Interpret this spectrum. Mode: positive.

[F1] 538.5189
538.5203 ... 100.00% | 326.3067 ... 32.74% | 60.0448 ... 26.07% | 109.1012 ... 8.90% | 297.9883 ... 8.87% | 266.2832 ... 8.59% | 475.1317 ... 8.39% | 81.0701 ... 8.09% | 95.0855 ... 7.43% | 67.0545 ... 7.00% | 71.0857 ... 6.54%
Ion formula C34H68NO3+; adduct and structure open. Estimated probability 0.96. Retention 429 s.
Annotated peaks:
  m/z 60.0448 C2H6NO+
  m/z 67.0545 C5H7+
  m/z 71.0857 C5H11+
  m/z 81.0701 C6H9+
  m/z 95.0855 C7H11+
  m/z 109.1012 C8H13+
  m/z 266.2832 C18H36N+
  m/z 538.5203 C34H68NO3+ precursor

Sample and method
Mass spectrometer: Q Exactive
Run type: blank
Project: Fecal characterization test dataset
Repository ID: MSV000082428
